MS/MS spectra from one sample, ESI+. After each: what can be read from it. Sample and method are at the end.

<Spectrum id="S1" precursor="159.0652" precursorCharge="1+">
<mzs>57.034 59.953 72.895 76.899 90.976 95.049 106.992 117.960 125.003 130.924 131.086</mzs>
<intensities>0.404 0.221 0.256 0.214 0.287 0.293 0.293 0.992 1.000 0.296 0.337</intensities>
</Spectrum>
Tentative composition C7H11O4+. A better scan would help confirm this. Retention time: 202 s.

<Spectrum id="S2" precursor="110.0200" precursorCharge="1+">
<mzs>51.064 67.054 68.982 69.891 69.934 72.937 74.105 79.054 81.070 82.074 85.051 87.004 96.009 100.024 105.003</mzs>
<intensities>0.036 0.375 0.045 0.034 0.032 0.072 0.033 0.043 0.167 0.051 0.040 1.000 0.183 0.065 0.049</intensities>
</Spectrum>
Reads as magnesium adduct ion (MgC2H4N3O+). A better scan would help confirm this. Retention time: 203 s.

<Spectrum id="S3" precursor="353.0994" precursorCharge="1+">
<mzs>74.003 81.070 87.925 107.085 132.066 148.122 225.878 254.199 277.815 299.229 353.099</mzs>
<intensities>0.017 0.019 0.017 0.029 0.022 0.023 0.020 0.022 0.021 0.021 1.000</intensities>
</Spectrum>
Tentative composition C18H18NaO6+. This ion alone may not settle the call. Retention time: 203 s.

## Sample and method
Source: Rattus norvegicus
MS platform: Q Exactive
Preparation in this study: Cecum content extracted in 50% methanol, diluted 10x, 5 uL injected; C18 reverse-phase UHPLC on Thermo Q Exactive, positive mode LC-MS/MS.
Setting: site NY
Method: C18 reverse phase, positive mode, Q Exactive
Extract: 50% MeOH
Material: cecum
Title: CMI - SEED - Cecum Metabolomics
Tags: rat, cecum, SEED, CMI
Accession: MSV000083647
